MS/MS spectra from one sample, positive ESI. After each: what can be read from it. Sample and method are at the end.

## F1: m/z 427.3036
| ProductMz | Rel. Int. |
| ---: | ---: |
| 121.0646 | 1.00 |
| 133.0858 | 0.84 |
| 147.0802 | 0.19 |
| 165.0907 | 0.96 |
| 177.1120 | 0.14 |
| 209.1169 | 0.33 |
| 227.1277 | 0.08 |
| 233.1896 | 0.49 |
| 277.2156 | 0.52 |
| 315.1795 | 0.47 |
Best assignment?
[M+H]+ of C24H42O6; best candidate, uncertain: CC(C)(C)CC(C)(C)c1ccc(OCCOCCOCCOCCOCCO)cc1. Likely class: Benzene and substituted derivatives. Estimated probability 0.69. It comes off at 374 s.
Annotated peaks: 121.0646 C8H9O+ | 147.0802 C10H11O+ | 165.0907 C10H13O2+ | 209.1169 C12H17O3+ | 227.1277 C12H19O4+ | 233.1896 C16H25O+ | 277.2156 C18H29O2+ | 315.1795 C16H27O6+
Candidates for C24H42O6 [M+H]+, with the chance of each: CC(C)(C)CC(C)(C)c1ccc(OCCOCCOCCOCCOCCO)cc1 (69%) | CCCCCC(C)(C)c1ccc(OCCOCCOCCOCCOCCO)cc1 (4%) | none of these (27%)

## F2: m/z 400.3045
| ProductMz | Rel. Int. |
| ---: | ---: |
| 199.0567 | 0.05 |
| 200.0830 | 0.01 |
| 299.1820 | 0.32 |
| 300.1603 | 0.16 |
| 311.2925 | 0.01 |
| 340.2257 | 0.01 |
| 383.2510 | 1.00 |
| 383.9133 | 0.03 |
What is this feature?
Ion formula probably C22H42NO5+. A better scan would help confirm this. Some main peaks are unassigned, so the spectrum may be mixed. It comes off at 378 s.

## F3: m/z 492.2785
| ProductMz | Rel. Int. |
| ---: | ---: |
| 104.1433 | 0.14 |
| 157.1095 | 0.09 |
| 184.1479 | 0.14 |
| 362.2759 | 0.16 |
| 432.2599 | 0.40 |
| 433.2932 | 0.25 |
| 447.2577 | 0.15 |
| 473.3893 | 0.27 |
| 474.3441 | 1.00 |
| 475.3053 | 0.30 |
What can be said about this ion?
Ion formula C23H42NO10+; adduct and structure open. A better scan would help confirm this. It comes off at 379 s.

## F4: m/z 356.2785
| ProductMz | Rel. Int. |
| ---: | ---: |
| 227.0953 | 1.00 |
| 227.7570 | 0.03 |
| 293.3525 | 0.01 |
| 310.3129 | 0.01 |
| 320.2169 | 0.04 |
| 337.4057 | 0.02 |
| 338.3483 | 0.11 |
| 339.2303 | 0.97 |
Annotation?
Ion formula C20H38NO4+; adduct and structure open. A better scan would help confirm this. Some main peaks are unassigned, so the spectrum may be mixed. It comes off at 387 s.

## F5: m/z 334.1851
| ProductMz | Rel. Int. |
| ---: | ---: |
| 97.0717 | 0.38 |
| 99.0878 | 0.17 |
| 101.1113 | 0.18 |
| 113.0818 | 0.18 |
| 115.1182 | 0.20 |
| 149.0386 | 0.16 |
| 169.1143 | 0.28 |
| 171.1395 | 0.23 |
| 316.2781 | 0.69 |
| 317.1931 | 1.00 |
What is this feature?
Ion formula C15H28NO7+; adduct and structure open. A better scan would help confirm this. It comes off at 388 s.

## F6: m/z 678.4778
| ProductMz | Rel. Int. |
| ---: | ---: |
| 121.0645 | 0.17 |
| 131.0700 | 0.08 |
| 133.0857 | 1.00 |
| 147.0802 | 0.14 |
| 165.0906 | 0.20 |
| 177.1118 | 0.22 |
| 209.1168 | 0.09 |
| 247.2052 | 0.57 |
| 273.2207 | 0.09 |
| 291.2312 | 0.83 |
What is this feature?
[M+NH4]+ of C35H64O11; a weak lead is CCCCCCCCCc1ccc(OCCOCCOCCOCCOCCOCCOCCOCCOCCOCCO)cc1 or something close to it. Estimated probability 0.53. It comes off at 388 s.
Annotated peaks: 121.0645 C8H9O+ | 131.0700 C6H11O3+ | 133.0857 C6H13O3+ | 147.0802 C10H11O+ | 165.0906 C10H13O2+ | 177.1118 C8H17O4+ | 209.1168 C12H17O3+ | 247.2052 C17H27O+ | 273.2207 C19H29O+ | 291.2312 C19H31O2+
Candidates for C35H64O11 [M+NH4]+, with the chance of each: CCCCCCCCCc1ccc(OCCOCCOCCOCCOCCOCCOCCOCCOCCOCCO)cc1 (34%) | CC(C)CC(C)CC(C)c1ccc(OCCOCCOCCOCCOCCOCCOCCOCCOCCOCCO)cc1 (6%) | CCC(C)CCC(CC)c1ccc(OCCOCCOCCOCCOCCOCCOCCOCCOCCOCCO)cc1 (6%) | CCCCCCC(C)(C)c1ccc(OCCOCCOCCOCCOCCOCCOCCOCCOCCOCCO)cc1 (4%) | CC(C)CCCCCCc1ccc(OCCOCCOCCOCCOCCOCCOCCOCCOCCOCCO)cc1 (3%) | none of these (47%)

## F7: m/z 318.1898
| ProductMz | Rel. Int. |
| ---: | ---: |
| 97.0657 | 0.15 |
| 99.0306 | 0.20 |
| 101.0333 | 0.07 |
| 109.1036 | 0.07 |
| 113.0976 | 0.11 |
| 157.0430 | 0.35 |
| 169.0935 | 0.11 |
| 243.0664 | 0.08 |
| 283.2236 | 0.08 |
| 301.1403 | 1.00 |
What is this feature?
Ion formula C15H28NO6+; adduct and structure open. A better scan would help confirm this. It comes off at 390 s.

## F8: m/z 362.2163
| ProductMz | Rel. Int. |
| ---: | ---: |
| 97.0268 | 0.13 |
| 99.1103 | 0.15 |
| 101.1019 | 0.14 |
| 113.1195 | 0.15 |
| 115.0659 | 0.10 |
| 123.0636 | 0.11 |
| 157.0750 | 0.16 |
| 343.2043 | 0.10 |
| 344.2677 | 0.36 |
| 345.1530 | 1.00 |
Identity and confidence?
Ion formula C17H32NO7+; adduct and structure open. A better scan would help confirm this. It comes off at 395 s.

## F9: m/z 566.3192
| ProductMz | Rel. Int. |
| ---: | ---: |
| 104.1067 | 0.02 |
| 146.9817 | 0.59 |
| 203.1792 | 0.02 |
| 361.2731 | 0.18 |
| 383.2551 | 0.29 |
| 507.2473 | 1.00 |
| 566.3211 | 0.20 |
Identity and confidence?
Probably LPC 20:4, C28H50NO7P, as [M+Na]+. Estimated probability 0.89. It comes off at 396 s.
Annotated peaks: 146.9817 C2H5NaO4P+ | 361.2731 C23H37O3+ | 507.2473 C25H41NaO7P+ | 566.3211 C28H50NNaO7P+ precursor

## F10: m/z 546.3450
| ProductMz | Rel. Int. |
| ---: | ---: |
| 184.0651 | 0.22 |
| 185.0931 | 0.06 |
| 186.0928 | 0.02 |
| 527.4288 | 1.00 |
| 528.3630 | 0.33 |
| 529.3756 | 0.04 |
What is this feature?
Ion formula probably C28H51NO7P+. The selected precursor is its M+2 isotope peak. It comes off at 405 s.

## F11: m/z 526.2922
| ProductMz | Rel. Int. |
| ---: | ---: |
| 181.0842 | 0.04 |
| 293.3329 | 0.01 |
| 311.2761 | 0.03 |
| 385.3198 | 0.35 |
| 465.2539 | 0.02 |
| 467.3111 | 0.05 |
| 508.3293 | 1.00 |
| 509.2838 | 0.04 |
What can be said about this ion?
Ion formula C27H45NO7P+; adduct and structure open. A better scan would help confirm this. It comes off at 406 s.

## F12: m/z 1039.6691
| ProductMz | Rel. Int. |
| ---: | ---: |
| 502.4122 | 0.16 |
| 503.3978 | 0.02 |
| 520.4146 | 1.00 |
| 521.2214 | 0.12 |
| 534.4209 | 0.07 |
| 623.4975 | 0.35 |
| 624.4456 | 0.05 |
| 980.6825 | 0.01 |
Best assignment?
Ion formula probably C52H101N2O14P2+. A better scan would help confirm this. Some main peaks are unassigned, so the spectrum may be mixed. It comes off at 412 s.

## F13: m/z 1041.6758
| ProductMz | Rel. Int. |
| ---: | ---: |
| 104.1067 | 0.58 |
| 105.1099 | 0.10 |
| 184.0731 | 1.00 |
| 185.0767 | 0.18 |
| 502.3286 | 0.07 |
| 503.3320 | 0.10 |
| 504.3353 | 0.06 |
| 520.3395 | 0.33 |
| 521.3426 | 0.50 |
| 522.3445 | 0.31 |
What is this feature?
Ion formula probably C52H101N2O14P2+. The selected precursor is its M+2 isotope peak. Estimated probability 0.78. It comes off at 413 s.

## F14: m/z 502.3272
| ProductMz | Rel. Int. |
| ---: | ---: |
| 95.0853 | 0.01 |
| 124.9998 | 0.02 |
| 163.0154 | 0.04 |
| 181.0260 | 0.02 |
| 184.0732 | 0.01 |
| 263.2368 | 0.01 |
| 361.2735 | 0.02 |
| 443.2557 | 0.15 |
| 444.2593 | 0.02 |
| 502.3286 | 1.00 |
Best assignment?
Ion formula probably C26H49NO6P+. Estimated probability 0.88. It comes off at 415 s.
Annotated peaks: 124.9998 C2H6O4P+ | 163.0154 C5H8O4P+ | 181.0260 C5H10O5P+ | 184.0732 C5H15NO4P+ | 361.2735 C23H37O3+ | 443.2557 C23H40O6P+ | 502.3286 C26H49NO6P+ precursor

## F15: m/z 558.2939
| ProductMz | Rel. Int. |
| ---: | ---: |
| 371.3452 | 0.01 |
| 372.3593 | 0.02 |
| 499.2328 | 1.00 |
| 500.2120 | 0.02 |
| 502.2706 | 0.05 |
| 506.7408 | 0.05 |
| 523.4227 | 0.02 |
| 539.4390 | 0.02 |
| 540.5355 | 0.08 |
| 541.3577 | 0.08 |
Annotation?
Ion formula C26H50KNO7P+; adduct and structure open. Another ion of the same compound would help confirm this. Some main peaks are unassigned, so the spectrum may be mixed. It comes off at 419 s.

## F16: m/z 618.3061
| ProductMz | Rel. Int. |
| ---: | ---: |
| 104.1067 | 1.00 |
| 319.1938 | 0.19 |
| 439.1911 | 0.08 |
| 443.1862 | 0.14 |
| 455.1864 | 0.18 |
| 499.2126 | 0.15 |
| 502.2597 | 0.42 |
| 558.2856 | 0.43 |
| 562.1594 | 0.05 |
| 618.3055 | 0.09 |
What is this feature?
Mass differences fit C2H4O2 to 558.2856. Small ions: 104.1067 C5H14NO+. Often a marker: 104.1067 (choline); isomers are possible. It comes off at 419 s.

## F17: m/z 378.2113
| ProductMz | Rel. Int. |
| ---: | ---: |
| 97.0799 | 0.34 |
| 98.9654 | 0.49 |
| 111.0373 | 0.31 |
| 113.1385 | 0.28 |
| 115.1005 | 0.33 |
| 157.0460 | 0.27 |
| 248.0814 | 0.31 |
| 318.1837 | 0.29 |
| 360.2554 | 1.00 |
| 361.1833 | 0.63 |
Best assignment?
Ion formula probably C17H32NO8+. A better scan would help confirm this. It comes off at 424 s.

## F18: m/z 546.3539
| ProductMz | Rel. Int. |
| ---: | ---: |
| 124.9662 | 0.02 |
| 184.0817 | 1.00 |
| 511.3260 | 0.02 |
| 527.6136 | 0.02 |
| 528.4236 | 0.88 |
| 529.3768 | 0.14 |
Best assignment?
Ion formula probably C28H53NO7P+. A better scan would help confirm this. Some main peaks are unassigned, so the spectrum may be mixed. It comes off at 425 s.

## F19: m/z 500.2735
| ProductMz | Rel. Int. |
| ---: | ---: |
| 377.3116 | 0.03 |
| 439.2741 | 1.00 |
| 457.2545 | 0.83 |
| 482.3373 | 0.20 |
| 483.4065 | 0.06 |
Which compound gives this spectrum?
Ion formula C23H44NNaO7P+; adduct and structure open. A better scan would help confirm this. Some main peaks are unassigned, so the spectrum may be mixed. It comes off at 427 s.

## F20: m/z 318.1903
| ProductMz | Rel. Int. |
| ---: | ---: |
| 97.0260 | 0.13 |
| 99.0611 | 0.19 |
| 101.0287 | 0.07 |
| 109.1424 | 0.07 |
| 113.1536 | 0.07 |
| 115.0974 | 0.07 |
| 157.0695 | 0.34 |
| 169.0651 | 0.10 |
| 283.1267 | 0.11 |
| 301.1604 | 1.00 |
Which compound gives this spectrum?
Ion formula C15H28NO6+; adduct and structure open. A better scan would help confirm this. It comes off at 429 s.

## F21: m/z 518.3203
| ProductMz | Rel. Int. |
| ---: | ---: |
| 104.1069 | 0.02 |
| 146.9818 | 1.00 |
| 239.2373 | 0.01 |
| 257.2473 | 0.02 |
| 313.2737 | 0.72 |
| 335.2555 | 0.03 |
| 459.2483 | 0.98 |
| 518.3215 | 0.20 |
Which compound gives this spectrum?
Tentatively the lipid LPC 16:0 (C24H50NO7P, [M+Na]+). Estimated probability 0.64. It comes off at 436 s.
Annotated peaks: 146.9818 C2H5NaO4P+ | 313.2737 C19H37O3+ | 459.2483 C21H41NaO7P+ | 518.3215 C24H50NNaO7P+ precursor

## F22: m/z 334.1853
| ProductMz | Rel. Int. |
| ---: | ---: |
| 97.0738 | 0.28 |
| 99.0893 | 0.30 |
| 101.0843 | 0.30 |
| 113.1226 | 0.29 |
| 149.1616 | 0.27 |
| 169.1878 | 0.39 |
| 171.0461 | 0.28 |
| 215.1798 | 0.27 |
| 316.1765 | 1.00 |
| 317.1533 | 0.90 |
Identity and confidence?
Ion formula C15H28NO7+; adduct and structure open. A better scan would help confirm this. It comes off at 440 s.

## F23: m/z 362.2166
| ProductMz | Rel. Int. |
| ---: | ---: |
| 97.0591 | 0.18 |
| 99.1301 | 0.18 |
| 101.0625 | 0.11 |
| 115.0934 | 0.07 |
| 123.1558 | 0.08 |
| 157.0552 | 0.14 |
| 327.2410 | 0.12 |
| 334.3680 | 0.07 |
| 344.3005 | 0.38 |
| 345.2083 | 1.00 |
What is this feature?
Ion formula C17H32NO7+; adduct and structure open. A better scan would help confirm this. It comes off at 441 s.

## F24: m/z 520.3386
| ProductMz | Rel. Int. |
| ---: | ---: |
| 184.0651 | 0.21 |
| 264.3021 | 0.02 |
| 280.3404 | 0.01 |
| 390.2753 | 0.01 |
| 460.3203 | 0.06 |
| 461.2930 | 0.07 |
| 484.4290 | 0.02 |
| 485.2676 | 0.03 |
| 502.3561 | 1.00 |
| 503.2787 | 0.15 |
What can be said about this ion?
Ion formula C26H51NO7P+; adduct and structure open. A better scan would help confirm this. Some main peaks are unassigned, so the spectrum may be mixed. It comes off at 445 s.

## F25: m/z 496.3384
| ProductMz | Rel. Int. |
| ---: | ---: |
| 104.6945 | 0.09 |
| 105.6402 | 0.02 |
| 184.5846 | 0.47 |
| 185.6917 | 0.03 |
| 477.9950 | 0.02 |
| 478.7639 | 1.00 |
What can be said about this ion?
Ion formula probably C24H51NO7P+. Some main peaks are unassigned, so the spectrum may be mixed. It comes off at 450 s.

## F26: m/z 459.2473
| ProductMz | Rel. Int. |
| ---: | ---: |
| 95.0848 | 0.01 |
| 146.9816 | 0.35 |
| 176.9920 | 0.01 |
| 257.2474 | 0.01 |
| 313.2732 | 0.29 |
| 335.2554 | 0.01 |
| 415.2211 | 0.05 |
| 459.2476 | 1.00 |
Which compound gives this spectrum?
[M+Na]+ of C21H41O7P; a weak lead is C=COP(=O)(O)OCC(O)COC(=O)CCCCCCCCCCCCCCC or something close to it. Likely class: Glycerophospholipids. Estimated probability 0.51. It comes off at 454 s.
Annotated peaks: 146.9816 C2H5NaO4P+ | 313.2732 C19H37O3+ | 415.2211 C19H37NaO6P+ | 459.2476 C21H41NaO7P+ precursor
Candidates for C21H41O7P [M+Na]+, with the chance of each: C=COP(=O)(O)OCC(O)COC(=O)CCCCCCCCCCCCCCC (25%) | CCCCCCCCCCCCCCCC(=O)OCC(O)COP1(=O)OCCO1 (in silico) (10%) | none of these (65%)

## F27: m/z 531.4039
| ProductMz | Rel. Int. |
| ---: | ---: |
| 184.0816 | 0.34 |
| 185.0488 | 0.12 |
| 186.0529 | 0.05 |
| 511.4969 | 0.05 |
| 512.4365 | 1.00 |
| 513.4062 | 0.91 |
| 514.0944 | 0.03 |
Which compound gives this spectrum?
Ion formula probably C33H55O5+. A better scan would help confirm this. Some main peaks are unassigned, so the spectrum may be mixed. It comes off at 464 s.

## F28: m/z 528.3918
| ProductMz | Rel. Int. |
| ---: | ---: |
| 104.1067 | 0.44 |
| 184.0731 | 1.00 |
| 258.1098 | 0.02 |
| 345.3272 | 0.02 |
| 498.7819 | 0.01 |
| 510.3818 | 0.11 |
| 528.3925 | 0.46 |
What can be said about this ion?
Mass differences fit H2O to 510.3818. Small ions: 104.1067 C5H14NO+. Often a marker: 104.1067 (choline); isomers are possible. It comes off at 464 s.

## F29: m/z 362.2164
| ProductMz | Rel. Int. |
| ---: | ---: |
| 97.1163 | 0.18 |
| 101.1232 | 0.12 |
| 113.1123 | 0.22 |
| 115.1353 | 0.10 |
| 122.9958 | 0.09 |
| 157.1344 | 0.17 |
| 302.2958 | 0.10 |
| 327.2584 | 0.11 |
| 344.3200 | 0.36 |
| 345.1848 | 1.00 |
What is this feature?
Ion formula C17H32NO7+; adduct and structure open. A better scan would help confirm this. It comes off at 466 s.

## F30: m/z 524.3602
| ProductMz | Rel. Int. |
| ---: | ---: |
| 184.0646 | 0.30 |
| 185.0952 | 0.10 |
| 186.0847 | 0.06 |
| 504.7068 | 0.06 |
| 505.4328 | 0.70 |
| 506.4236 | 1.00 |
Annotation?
Ion formula C26H53NO7P+; adduct and structure open. The selected precursor is its M+2 isotope peak. It comes off at 468 s.

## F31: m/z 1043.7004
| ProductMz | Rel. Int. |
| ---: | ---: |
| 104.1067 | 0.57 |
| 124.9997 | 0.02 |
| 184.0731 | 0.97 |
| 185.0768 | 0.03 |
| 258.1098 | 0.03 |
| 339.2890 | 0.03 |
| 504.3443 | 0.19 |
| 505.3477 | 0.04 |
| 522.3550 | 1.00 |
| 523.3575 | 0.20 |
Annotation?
Ion formula C52H105N2O14P2+; adduct and structure open. Likely class: Glycerophospholipids. Estimated probability 0.99. It comes off at 468 s.
Annotated peaks: 104.1067 C5H14NO+ | 184.0731 C5H15NO4P+

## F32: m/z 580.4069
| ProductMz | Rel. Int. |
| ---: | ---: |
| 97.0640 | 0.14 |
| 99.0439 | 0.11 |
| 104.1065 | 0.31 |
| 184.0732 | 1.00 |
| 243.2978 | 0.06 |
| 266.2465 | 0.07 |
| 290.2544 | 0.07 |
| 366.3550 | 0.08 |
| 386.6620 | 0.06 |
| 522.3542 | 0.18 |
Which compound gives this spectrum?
Ion formula probably C28H59N3O7P+. A better scan would help confirm this. Estimated probability 0.72. It comes off at 470 s.
Annotated peaks: 97.0640 C6H9O+ | 99.0439 C5H7O2+ | 104.1065 C5H14NO+ | 184.0732 C5H15NO4P+ | 266.2465 C17H32NO+ | 522.3542 C26H53NO7P+

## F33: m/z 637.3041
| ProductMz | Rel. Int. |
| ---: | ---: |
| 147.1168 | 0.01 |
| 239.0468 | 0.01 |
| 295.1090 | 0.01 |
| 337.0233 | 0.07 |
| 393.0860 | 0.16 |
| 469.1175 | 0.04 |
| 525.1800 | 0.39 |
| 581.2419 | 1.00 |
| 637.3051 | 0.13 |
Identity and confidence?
Ion formula probably C33H51O8P2+. Another ion of the same compound would help confirm this. Estimated probability 0.67. It comes off at 474 s.
Annotated peaks: 337.0233 C11H15O8P2+ | 393.0860 C15H23O8P2+ | 469.1175 C21H27O8P2+ | 525.1800 C25H35O8P2+ | 581.2419 C29H43O8P2+ | 637.3051 C33H51O8P2+ precursor

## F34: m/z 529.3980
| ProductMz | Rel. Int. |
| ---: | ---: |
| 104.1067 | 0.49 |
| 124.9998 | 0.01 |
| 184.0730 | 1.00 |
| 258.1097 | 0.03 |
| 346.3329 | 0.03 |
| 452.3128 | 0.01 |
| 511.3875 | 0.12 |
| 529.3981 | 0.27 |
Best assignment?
Mass differences fit H2O to 511.3875. Formula candidates: C32H53N2O4+ (84% of fragment height); C25H58N2O7P+ (100% of fragment height). The first would be C32H52N2O4 as [M+H]+. Assuming C32H53N2O4+: main product ions: 511.3875 C32H51N2O3+, 104.1067 C5H14NO+. It comes off at 475 s.

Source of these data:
Organism or sample type: Homo sapiens
Instrument: LTQ Velos ETD
Method: LC-MS/MS lipidomics positive mode
Clinical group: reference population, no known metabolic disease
Material: blood plasma
Study: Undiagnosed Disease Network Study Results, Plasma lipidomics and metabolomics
